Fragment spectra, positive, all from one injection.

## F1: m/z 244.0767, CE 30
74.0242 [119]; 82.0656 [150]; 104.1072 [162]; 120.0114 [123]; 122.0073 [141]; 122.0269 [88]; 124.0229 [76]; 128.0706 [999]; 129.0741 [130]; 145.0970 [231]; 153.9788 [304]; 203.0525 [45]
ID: Ion formula probably C6H16N2O6P+. The selected precursor is its M+1 isotope peak. RT 1.4 min.

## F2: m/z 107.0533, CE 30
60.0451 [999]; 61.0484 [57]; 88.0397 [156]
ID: Likely SERINE, NC(CO)C(=O)O (C3H7NO3, [M+H]+). Likely class: Carboxylic acids and derivatives. The selected precursor is its M+1 isotope peak. RT 1.4 min.

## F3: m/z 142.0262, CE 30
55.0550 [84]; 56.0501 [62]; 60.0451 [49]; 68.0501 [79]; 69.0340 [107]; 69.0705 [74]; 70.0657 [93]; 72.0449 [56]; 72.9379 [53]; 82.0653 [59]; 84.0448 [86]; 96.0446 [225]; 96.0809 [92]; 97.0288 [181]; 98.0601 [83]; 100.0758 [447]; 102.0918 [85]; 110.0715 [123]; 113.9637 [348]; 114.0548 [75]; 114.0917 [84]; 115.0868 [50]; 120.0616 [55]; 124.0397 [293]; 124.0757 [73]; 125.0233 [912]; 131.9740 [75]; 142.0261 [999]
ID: Ion formula probably C2H9NO4P+. A better scan would help confirm this. RT 1.4 min.

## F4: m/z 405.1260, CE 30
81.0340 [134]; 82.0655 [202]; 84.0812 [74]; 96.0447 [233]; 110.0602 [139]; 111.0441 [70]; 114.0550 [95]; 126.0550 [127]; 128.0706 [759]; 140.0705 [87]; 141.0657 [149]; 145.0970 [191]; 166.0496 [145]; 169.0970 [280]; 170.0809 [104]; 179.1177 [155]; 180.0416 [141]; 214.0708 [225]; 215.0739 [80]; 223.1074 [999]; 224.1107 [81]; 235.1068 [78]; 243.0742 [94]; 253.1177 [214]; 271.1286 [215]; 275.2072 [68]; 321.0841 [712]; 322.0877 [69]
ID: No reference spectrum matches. Ranked ion formulas (unconfirmed): C17H22N2NaO8+ (100% of fragment height). Small ions: 145.0970 C6H13N2O2+, 141.0657 C6H9N2O2+, 128.0706 C6H10NO2+, 126.0550 C6H8NO2+, 114.0550 C5H8NO2+, 111.0441 C6H7O2+, 110.0602 C6H8NO+, 96.0447 C5H6NO+, 84.0812 C5H10N+, 82.0655 C5H8N+, 81.0340 C5H5O+. RT 1.4 min.

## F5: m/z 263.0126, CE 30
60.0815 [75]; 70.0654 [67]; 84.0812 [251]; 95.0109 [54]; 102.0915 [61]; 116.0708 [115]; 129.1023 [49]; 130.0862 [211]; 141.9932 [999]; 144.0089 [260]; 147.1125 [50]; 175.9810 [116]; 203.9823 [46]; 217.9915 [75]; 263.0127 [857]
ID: Likely Cystine, NC(CSSCC(N)C(=O)O)C(=O)O (C6H12N2O4S2, [M+Na]+). Likely class: Carboxylic acids and derivatives. RT 1.4 min.
Peak formulas, by exact mass: m/z 60.0815 C3H10N+ | m/z 70.0654 C4H8N+ | m/z 84.0812 C5H10N+ | m/z 95.0109 C3H4NaO2+ | m/z 102.0915 C5H12NO+ | m/z 116.0708 C5H10NO2+ | m/z 130.0862 C6H12NO2+ | m/z 141.9932 C3H5NNaO2S+ | m/z 144.0089 C3H7NNaO2S+ | m/z 175.9810 C3H7NNaO2S2+ | m/z 217.9915 C5H9NNaO3S2+ | m/z 263.0127 precursor
Chance of each structure for C6H12N2O4S2 [M+Na]+: Cystine, NC(CSSCC(N)C(=O)O)C(=O)O, p=0.82 | something else, p=0.18

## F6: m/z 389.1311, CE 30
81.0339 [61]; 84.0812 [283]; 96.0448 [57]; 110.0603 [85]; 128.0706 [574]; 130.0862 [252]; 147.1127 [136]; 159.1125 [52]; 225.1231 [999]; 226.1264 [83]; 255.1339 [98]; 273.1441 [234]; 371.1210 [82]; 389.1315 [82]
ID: Likely formula C12H25N2O10P ([M+H]+, ion C12H26N2O10P+). RT 1.4 min.
Peak formulas, by exact mass: m/z 81.0339 C5H5O+ | m/z 84.0812 C5H10N+ | m/z 96.0448 C5H6NO+ | m/z 110.0603 C6H8NO+ | m/z 128.0706 C6H10NO2+ | m/z 130.0862 C6H12NO2+ | m/z 147.1127 C6H15N2O2+ | m/z 159.1125 C7H15N2O2+ | m/z 225.1231 C11H17N2O3+ | m/z 371.1210 C12H24N2O9P+ | m/z 389.1315 precursor
Chance of each structure for C12H25N2O10P [M+H]+: Fructoselysine 6-phosphate, NC(CCCCNCC(=O)C(O)C(O)C(O)COP(=O)(O)O)C(=O)O, p=0.30 | NC(CCCCNCC(=O)C(OP(=O)(O)O)C(O)C(O)CO)C(=O)O (in silico), p=0.05 | NCCCCC(NCC(=O)C(OP(=O)(O)O)C(O)C(O)CO)C(=O)O, p=0.04 | something else, p=0.61

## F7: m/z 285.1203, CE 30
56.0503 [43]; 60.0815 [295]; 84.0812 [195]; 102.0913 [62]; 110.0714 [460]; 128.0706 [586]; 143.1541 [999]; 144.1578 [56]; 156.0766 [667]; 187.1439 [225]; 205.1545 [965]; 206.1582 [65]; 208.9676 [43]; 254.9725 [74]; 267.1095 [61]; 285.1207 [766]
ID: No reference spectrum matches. Formula: undetermined. Mass differences fit HPO3 to 205.1545, H3PO4 to 187.1439. Small ions: 156.0766 C6H10N3O2+, 143.1541 C8H19N2+, 128.0706 C6H10NO2+, 110.0714 C5H8N3+, 102.0913 C5H12NO+, 84.0812 C5H10N+, 60.0815 C3H10N+. RT 1.4 min.

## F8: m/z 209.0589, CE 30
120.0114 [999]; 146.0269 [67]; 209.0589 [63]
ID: Likely Lanthionine, NC(CSCC(N)C(=O)O)C(=O)O (C6H12N2O4S, [M+H]+). Likely class: Carboxylic acids and derivatives. RT 1.4 min.
Peak formulas, by exact mass: m/z 120.0114 C3H6NO2S+ | m/z 146.0269 C5H8NO2S+ | m/z 209.0589 precursor
Chance of each structure for C6H12N2O4S [M+H]+: Lanthionine, NC(CSCC(N)C(=O)O)C(=O)O, p=0.77 | NC=C(CSCC(N)C(=O)O)OO, p=0.04 | something else, p=0.19

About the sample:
Organism or sample type: Mus musculus
Acquired on: Thermo Q Exactive Orbitrap
Method: positive mode
Treatment: sham surgery
Time: day 21 after surgery
Strain: C57BL/6
Material: kidney
Project: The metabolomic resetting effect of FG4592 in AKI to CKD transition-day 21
